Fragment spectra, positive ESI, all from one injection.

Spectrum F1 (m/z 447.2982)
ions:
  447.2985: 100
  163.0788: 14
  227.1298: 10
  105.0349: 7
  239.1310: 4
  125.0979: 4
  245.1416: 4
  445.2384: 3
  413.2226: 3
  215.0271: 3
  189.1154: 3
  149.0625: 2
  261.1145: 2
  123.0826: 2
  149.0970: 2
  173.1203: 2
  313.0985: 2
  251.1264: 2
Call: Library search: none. No confident formula. tR 4.6 min.

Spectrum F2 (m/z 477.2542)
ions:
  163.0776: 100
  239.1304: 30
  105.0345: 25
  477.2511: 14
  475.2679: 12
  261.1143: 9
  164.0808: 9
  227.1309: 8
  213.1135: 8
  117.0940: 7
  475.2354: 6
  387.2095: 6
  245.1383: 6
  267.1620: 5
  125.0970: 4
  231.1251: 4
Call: Best ion formula, uncertain: C26H37O8+. A better scan would help confirm this. tR 4.7 min.
Chance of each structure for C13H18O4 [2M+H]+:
1-(2-hydroxypropoxy)propan-2-yl benzoate, CC(O)COCC(C)OC(=O)c1ccccc1, p=24%
3-(3-hydroxypropoxy)propyl benzoate, O=C(OCCCOCCCO)c1ccccc1, p=9%
1-(1-hydroxypropan-2-yloxy)propan-2-yl benzoate, CC(CO)OCC(C)OC(=O)c1ccccc1, p=6%
2-(2-hydroxypropoxy)propyl benzoate, CC(O)COC(C)COC(=O)c1ccccc1, p=5%
none of these, p=56%
Peak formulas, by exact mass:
477.2511 precursor
267.1620 C15H23O4+
261.1143 C15H17O4+
245.1383 C12H21O5+
239.1304 C13H19O4+
231.1251 C11H19O5+
227.1309 C12H19O4+
213.1135 C11H17O4+
163.0776 C10H11O2+
125.0970 C8H13O+
105.0345 C7H5O+

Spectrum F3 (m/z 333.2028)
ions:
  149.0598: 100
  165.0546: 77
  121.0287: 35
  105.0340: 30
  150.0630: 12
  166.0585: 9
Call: Best ion formula, uncertain: C20H29O4+. A better scan would help confirm this. tR 5.2 min.
Peak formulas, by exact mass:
165.0546 C9H9O3+
149.0598 C9H9O2+
121.0287 C7H5O2+
105.0340 C7H5O+

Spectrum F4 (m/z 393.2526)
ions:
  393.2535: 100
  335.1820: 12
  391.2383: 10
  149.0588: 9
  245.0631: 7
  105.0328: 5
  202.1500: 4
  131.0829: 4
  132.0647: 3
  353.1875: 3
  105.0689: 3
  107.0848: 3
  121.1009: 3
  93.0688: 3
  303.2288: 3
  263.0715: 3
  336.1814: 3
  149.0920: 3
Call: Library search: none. No confident formula. Fragments with one fitting formula: 132.0647 C5H10NO3+. tR 6.2 min.

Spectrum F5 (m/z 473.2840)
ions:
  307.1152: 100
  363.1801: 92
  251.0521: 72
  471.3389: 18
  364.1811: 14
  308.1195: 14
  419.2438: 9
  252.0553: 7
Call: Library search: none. Ranked ion formulas (unconfirmed): C27H41N2O3S+ (score 0.11, explains 85%). tR 8.1 min.

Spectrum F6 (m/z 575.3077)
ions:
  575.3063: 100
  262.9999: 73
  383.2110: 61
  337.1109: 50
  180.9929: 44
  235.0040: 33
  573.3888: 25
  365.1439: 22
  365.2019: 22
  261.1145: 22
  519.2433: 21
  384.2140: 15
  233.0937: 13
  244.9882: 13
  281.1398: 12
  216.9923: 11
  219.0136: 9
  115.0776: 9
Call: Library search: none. No confident formula. Neutral losses: C4H8 to 519.2433. Fragments with one fitting formula: 115.0776 C6H11O2+. tR 8.3 min.

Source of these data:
Organism or sample type: Homo sapiens
Instrument: maXis
Preparation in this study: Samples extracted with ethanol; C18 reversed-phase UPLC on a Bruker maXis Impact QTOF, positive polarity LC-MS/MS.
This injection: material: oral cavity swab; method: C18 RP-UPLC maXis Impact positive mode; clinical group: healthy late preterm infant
